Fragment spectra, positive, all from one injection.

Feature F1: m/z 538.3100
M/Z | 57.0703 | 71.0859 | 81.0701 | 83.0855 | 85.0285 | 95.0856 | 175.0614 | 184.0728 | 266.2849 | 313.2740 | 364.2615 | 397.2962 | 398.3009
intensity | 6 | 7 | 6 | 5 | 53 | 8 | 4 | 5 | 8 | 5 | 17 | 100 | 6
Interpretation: Low-mass fragments fit 95.0856 C7H11+, 85.0285 C4H5O2+, 83.0855 C6H11+, 81.0701 C6H9+, 71.0859 C5H11+, 57.0703 C4H9+. Formula: undetermined. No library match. Elutes at 6.5 min.

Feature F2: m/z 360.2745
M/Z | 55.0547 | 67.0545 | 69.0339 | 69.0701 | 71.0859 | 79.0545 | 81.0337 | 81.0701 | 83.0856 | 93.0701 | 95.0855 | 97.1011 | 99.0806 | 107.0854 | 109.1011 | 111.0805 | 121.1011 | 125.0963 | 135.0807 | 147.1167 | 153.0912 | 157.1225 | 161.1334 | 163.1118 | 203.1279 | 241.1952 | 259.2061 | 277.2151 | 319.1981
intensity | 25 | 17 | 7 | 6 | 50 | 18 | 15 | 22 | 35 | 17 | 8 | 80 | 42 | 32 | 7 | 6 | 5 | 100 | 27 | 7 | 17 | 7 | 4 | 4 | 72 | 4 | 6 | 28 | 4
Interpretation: C19H38NO5+; most likely C19H34O5 as [M+NH4]+. No structure assigned. Elutes at 6.6 min.
Candidates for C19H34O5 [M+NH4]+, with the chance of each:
  10-nonanoyloxy-10-oxodecanoic acid, CCCCCCCCC(=O)OC(=O)CCCCCCCCC(=O)O (0.08)
  9-decanoyloxy-9-oxononanoic acid, CCCCCCCCCC(=O)OC(=O)CCCCCCCC(=O)O (0.04)
  none of these (0.88)
Fragment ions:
  259.2061 C18H27O+ (loss of CH11NO4)
  241.1952 C18H25+ (loss of CH13NO5)
  203.1279 C10H19O4+ (loss of C9H19NO)
  163.1118 C11H15O+ (loss of C8H23NO4)
  161.1334 C12H17+ (loss of C7H21NO5)
  157.1225 C9H17O2+
  153.0912 C9H13O2+
  147.1167 C11H15+
  135.0807 C9H11O+
  125.0963 C8H13O+
  121.1011 C9H13+
  111.0805 C7H11O+
  109.1011 C8H13+
  107.0854 C8H11+
  99.0806 C6H11O+
  97.1011 C7H13+
  95.0855 C7H11+
  93.0701 C7H9+
  83.0856 C6H11+
  81.0701 C6H9+
  81.0337 C5H5O+
  79.0545 C6H7+
  71.0859 C5H11+
  69.0701 C5H9+
  69.0339 C4H5O+
  67.0545 C5H7+
  55.0547 C4H7+

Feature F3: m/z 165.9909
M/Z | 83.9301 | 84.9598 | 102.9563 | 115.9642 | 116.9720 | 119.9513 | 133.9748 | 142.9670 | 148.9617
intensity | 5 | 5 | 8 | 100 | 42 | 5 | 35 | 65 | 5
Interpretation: Reads as inorganic or metal-containing ion. Elutes at 6.5 min.

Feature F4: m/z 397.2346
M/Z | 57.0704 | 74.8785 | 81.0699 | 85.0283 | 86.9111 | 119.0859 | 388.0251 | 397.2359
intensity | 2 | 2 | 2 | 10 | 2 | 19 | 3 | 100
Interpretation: Tentative composition C23H34NaO4+. This ion alone may not settle the call. Elutes at 6.5 min.
Fragment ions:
  397.2359 C23H34NaO4+ precursor
  119.0859 C9H11+
  85.0283 C4H5O2+
  81.0699 C6H9+
  57.0704 C4H9+

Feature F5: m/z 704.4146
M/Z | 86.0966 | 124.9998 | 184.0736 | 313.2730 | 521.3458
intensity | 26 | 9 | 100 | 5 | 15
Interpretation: Tentative composition C33H64NNaO11P+. Elutes at 6.6 min.
Fragment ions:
  313.2730 C19H37O3+
  86.0966 C5H12N+

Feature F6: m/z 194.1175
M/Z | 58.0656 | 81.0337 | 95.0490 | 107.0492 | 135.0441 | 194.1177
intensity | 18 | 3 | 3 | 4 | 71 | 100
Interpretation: Tentatively (4-carboxyphenyl)methyl-trimethylazanium, C[N+](C)(C)Cc1ccc(C(=O)O)cc1 (C11H16NO2, [M]+). Elutes at 6.6 min.
Candidates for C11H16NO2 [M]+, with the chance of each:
  (4-carboxyphenyl)methyl-trimethylazanium, C[N+](C)(C)Cc1ccc(C(=O)O)cc1 (0.56)
  (3-carboxyphenyl)methyl-trimethylazanium, C[N+](C)(C)Cc1cccc(C(=O)O)c1 (0.06)
  none of these (0.38)
Fragment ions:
  194.1177 C11H16NO2+ precursor
  135.0441 C8H7O2+ (loss of C3H9N)
  107.0492 C7H7O+ (loss of C4H9NO)
  95.0490 C6H7O+ (loss of C5H9NO)
  81.0337 C5H5O+ (loss of C6H11NO)
  58.0656 C3H8N+ (loss of C8H8O2)

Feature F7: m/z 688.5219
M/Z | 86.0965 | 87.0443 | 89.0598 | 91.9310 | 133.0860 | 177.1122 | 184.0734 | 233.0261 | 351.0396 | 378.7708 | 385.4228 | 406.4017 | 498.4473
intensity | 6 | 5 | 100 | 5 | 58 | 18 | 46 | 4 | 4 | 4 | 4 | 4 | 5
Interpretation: Low-mass fragments fit 133.0860 C6H13O3+, 89.0598 C4H9O2+, 87.0443 C4H7O2+, 86.0965 C5H12N+. Formula: undetermined. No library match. Elutes at 6.8 min.

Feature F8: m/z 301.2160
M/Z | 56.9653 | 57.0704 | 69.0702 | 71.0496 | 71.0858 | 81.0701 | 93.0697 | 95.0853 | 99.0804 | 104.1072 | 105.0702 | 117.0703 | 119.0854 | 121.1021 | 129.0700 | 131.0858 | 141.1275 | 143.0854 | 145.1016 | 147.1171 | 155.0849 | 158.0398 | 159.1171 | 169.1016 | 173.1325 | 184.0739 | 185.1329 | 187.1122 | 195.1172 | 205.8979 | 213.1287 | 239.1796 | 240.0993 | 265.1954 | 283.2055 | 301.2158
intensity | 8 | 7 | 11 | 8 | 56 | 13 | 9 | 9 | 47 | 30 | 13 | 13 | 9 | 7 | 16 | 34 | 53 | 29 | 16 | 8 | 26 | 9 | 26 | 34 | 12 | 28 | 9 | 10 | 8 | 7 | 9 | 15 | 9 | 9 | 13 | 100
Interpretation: Losses from the precursor: H2O to 283.2055, 2 H2O to 265.1954. Low-mass fragments fit 173.1325 C13H17+, 169.1016 C13H13+, 159.1171 C12H15+, 155.0849 C12H11+, 147.1171 C11H15+, 145.1016 C11H13+, 143.0854 C11H11+, 141.1275 C9H17O+, 131.0858 C10H11+, 129.0700 C10H9+, 119.0854 C9H11+, 117.0703 C9H9+, 105.0702 C8H9+, 99.0804 C6H11O+, 95.0853 C7H11+, 93.0697 C7H9+, 81.0701 C6H9+, 71.0858 C5H11+, 71.0496 C4H7O+, 69.0702 C5H9+, 57.0704 C4H9+. Formula: undetermined. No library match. Elutes at 6.4 min.

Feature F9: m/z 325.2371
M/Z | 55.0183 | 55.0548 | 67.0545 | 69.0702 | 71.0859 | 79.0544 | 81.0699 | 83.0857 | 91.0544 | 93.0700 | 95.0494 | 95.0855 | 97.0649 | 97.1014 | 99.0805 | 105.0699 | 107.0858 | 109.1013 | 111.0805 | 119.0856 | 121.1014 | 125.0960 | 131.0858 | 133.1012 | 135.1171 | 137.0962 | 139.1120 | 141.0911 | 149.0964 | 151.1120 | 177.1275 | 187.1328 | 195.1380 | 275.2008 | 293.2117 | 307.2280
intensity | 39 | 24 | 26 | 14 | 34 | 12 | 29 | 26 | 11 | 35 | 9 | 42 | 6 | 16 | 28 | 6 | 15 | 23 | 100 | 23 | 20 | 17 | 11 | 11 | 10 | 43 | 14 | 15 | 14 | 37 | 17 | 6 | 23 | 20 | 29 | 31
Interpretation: Tentatively the lipid FA 18:3;O2 methyl ester (C19H32O4, [M+H]+). Elutes at 6.6 min.
Fragment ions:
  307.2280 C19H31O3+ (loss of H2O)
  293.2117 C18H29O3+ (loss of CH4O)
  275.2008 C18H27O2+ (loss of CH6O2)
  195.1380 C12H19O2+ (loss of C7H14O2)
  187.1328 C10H19O3+ (loss of C9H14O)
  177.1275 C12H17O+ (loss of C7H16O3)
  151.1120 C10H15O+ (loss of C9H18O3)
  149.0964 C10H13O+ (loss of C9H20O3)
  141.0911 C8H13O2+ (loss of C11H20O2)
  139.1120 C9H15O+ (loss of C10H18O3)
  137.0962 C9H13O+ (loss of C10H20O3)
  135.1171 C10H15+ (loss of C9H18O4)
  133.1012 C10H13+ (loss of C9H20O4)
  131.0858 C10H11+ (loss of C9H22O4)
  125.0960 C8H13O+
  121.1014 C9H13+
  119.0856 C9H11+
  111.0805 C7H11O+
  109.1013 C8H13+
  107.0858 C8H11+
  105.0699 C8H9+
  99.0805 C6H11O+
  97.1014 C7H13+
  97.0649 C6H9O+
  95.0855 C7H11+
  95.0494 C6H7O+
  93.0700 C7H9+
  91.0544 C7H7+
  83.0857 C6H11+
  81.0699 C6H9+
  79.0544 C6H7+
  71.0859 C5H11+
  69.0702 C5H9+
  67.0545 C5H7+
  55.0548 C4H7+
  55.0183 C3H3O+

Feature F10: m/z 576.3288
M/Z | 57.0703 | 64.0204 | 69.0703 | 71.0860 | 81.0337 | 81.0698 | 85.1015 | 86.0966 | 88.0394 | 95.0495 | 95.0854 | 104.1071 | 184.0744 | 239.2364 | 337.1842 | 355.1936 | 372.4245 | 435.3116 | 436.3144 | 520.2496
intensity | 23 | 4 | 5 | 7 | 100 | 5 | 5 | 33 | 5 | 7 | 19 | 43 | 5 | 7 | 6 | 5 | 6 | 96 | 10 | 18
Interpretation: C28H51NO9P+; most likely C28H50NO9P as [M+H]+. No structure assigned. Likely class: Glycerophospholipids. Elutes at 6.4 min.
Candidates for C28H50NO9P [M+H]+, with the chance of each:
  CCCCCCCCCCCCCCCC(=O)OCC(COP(=O)(O)OCCN)OC(=O)CCc1ccco1 (in silico) (0.20)
  none of these (0.80)
Fragment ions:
  435.3116 C26H43O5+ (loss of C2H8NO4P)
  239.2364 C16H31O+
  184.0744 C5H15NO4P+
  104.1071 C5H14NO+
  95.0854 C7H11+
  95.0495 C6H7O+
  88.0394 C3H6NO2+
  86.0966 C5H12N+
  85.1015 C6H13+
  81.0698 C6H9+
  81.0337 C5H5O+
  71.0860 C5H11+
  69.0703 C5H9+
  57.0703 C4H9+

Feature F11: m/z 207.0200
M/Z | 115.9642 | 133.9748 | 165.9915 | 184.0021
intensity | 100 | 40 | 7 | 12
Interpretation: Reads as inorganic or metal-containing ion. This scan alone may not settle the call. Elutes at 6.8 min.

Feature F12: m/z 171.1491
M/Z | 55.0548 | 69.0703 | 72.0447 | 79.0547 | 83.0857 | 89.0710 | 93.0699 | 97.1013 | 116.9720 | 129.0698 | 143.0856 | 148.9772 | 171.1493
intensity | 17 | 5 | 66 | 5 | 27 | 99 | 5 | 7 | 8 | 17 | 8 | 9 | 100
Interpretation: C9H19N2O+; most likely C9H18N2O as [M+H]+. No structure assigned. Elutes at 6.5 min.
Candidates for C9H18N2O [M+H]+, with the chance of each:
  3-Cyclohexyl-1,1-dimethylurea, CN(C)C(=O)NC1CCCCC1 (0.32)
  none of these (0.68)
Fragment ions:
  171.1493 C9H19N2O+ precursor
  97.1013 C7H13+ (loss of C2H6N2O)
  93.0699 C7H9+ (loss of C2H10N2O)
  89.0710 C3H9N2O+ (loss of C6H10)
  83.0857 C6H11+ (loss of C3H8N2O)
  79.0547 C6H7+ (loss of C3H12N2O)
  72.0447 C3H6NO+ (loss of C6H13N)
  69.0703 C5H9+ (loss of C4H10N2O)
  55.0548 C4H7+ (loss of C5H12N2O)

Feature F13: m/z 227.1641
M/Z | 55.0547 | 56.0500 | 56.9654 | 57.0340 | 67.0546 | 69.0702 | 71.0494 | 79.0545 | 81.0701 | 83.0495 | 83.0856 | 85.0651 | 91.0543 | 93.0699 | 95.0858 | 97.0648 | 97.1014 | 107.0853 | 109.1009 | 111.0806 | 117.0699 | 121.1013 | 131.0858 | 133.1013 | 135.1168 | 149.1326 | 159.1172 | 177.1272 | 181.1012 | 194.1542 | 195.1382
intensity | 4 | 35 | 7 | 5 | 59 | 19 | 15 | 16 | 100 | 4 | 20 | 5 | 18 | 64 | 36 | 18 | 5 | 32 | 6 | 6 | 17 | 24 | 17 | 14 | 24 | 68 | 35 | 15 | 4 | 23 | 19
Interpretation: C13H23O3+; most likely C13H22O3 as [M+H]+. No structure assigned. Likely class: Fatty Acyls. Elutes at 6.4 min.
Fragment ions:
  195.1382 C12H19O2+ (loss of CH4O)
  177.1272 C12H17O+ (loss of CH6O2)
  159.1172 C12H15+ (loss of CH8O3)
  149.1326 C11H17+ (loss of C2H6O3)
  135.1168 C10H15+ (loss of C3H8O3)
  133.1013 C10H13+ (loss of C3H10O3)
  131.0858 C10H11+ (loss of C3H12O3)
  121.1013 C9H13+ (loss of C4H10O3)
  117.0699 C9H9+ (loss of C4H14O3)
  111.0806 C7H11O+ (loss of C6H12O2)
  109.1009 C8H13+ (loss of C5H10O3)
  107.0853 C8H11+ (loss of C5H12O3)
  97.1014 C7H13+ (loss of C6H10O3)
  97.0648 C6H9O+ (loss of C7H14O2)
  95.0858 C7H11+ (loss of C6H12O3)
  93.0699 C7H9+ (loss of C6H14O3)
  91.0543 C7H7+ (loss of C6H16O3)
  85.0651 C5H9O+ (loss of C8H14O2)
  83.0856 C6H11+ (loss of C7H12O3)
  83.0495 C5H7O+ (loss of C8H16O2)
  81.0701 C6H9+ (loss of C7H14O3)
  79.0545 C6H7+ (loss of C7H16O3)
  71.0494 C4H7O+ (loss of C9H16O2)
  69.0702 C5H9+ (loss of C8H14O3)
  67.0546 C5H7+ (loss of C8H16O3)
  57.0340 C3H5O+ (loss of C10H18O2)
  55.0547 C4H7+ (loss of C9H16O3)

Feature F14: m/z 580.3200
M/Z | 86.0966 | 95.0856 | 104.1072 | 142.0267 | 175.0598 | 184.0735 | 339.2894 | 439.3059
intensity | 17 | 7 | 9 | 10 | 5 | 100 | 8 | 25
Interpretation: Low-mass fragments fit 104.1072 C5H14NO+, 95.0856 C7H11+, 86.0966 C5H12N+. Formula: undetermined. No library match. Elutes at 6.5 min.

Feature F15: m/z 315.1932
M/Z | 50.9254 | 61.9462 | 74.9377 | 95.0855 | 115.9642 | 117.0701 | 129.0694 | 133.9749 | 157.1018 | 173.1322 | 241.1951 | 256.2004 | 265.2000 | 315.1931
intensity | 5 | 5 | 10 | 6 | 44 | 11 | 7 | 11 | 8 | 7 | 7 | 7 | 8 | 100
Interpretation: The ion is C18H28NaO3+. This ion alone may not settle the call. Elutes at 6.8 min.

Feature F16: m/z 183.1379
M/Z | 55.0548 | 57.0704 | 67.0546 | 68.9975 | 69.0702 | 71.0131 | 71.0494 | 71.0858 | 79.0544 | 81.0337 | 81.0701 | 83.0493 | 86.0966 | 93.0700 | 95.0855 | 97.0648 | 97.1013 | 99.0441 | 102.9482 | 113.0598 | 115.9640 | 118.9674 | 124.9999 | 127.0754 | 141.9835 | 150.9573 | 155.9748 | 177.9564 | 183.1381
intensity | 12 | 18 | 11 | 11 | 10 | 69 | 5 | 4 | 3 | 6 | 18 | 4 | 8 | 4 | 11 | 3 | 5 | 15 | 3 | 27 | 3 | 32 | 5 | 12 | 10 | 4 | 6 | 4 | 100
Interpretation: Losses from the precursor: C4H8 to 127.0754. Low-mass fragments fit 127.0754 C7H11O2+, 113.0598 C6H9O2+, 99.0441 C5H7O2+, 97.1013 C7H13+, 95.0855 C7H11+, 93.0700 C7H9+, 83.0493 C5H7O+, 81.0701 C6H9+, 81.0337 C5H5O+, 71.0858 C5H11+, 71.0494 C4H7O+, 71.0131 C3H3O2+, 69.0702 C5H9+, 67.0546 C5H7+, 57.0704 C4H9+, 55.0548 C4H7+. Formula: undetermined. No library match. Elutes at 6.7 min.

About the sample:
Species: Mus musculus
Acquired on: Q Exactive
This injection: material: pancreas; extract: methanol-water (1:1); method: reverse phase C18, positive ESI, Q Exactive
Title: ABX 3D Mouse Plates 1-16
Keywords: 3DMouse
